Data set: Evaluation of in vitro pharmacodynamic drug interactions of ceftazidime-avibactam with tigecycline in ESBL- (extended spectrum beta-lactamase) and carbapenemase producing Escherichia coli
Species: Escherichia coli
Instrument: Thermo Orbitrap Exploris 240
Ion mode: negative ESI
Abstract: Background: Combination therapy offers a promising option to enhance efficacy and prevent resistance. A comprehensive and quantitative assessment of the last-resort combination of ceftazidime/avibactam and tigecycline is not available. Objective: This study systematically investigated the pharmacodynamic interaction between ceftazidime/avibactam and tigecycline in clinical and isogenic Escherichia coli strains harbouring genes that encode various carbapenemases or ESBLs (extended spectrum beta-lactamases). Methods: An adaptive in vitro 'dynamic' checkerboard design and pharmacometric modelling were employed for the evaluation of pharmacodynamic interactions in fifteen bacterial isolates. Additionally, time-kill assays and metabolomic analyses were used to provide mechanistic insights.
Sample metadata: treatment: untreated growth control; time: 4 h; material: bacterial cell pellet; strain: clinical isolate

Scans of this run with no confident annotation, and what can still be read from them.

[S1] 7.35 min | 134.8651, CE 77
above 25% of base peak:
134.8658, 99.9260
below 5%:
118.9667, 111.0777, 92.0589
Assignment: Reads as inorganic or metal-containing ion. The spectrum may be mixed.

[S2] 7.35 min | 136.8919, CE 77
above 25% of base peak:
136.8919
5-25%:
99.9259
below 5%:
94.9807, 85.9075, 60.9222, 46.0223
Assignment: Reads as inorganic or metal-containing ion. The spectrum may be mixed.

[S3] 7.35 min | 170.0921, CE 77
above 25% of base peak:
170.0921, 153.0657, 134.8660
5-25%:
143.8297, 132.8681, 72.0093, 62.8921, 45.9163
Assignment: Neutral losses: NH3 to 153.0657.

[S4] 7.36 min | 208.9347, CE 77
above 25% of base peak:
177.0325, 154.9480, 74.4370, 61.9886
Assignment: Reads as inorganic or metal-containing ion. A better scan would help confirm this.

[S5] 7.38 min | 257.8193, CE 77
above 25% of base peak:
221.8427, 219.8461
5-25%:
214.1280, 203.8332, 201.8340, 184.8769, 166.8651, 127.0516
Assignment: Reads as inorganic or metal-containing ion.

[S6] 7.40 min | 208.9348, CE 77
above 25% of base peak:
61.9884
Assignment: Reads as inorganic or metal-containing ion. A better scan would help confirm this.

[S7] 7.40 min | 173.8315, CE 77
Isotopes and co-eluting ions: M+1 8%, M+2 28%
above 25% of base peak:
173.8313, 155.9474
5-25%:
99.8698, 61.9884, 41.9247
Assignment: Reads as inorganic or metal-containing ion.

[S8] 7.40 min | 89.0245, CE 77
above 25% of base peak:
89.0245 [C3H5O3- precursor], 43.0190 [C2H3O- (CH2O2 lost)]
5-25%:
74.3985, 62.7755
Assignment: The ion is C3H5O3-. A better scan would help confirm this.

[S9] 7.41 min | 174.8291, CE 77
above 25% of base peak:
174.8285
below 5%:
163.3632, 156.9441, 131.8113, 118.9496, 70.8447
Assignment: Reads as inorganic or metal-containing ion. A better scan would help confirm this.

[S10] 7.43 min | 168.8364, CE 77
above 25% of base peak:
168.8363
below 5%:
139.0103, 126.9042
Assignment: Reads as inorganic or metal-containing ion. A better scan would help confirm this.

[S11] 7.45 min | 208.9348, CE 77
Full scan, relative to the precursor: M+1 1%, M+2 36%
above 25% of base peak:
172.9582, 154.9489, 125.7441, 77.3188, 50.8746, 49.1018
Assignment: Tentative composition C5H3Cl2N2OS-. A better scan would help confirm this. Much of the strong signal is not assigned to this ion.

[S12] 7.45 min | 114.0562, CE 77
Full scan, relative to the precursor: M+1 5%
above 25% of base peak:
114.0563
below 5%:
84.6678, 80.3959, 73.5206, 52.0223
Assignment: The ion is C5H8NO2-. A better scan would help confirm this.

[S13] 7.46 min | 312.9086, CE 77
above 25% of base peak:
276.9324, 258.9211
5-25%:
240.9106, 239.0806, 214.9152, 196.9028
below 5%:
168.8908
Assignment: Reads as silver adduct ion (AgC8H4N3O2S-).

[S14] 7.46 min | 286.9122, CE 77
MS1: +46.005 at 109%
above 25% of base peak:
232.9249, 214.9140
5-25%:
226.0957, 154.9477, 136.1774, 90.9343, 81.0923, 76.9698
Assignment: Reads as inorganic or metal-containing ion. A better scan would help confirm this.

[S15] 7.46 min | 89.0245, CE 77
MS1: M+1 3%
above 25% of base peak:
89.0246 [C3H5O3- precursor], 43.0190 [C2H3O- (CH2O2 lost)]
5-25%:
81.6378, 78.1552, 67.5650, 51.3652, 48.5313, 42.5234, 41.0034 [C2HO- (CH4O2 lost)]
Assignment: The ion is C3H5O3-.
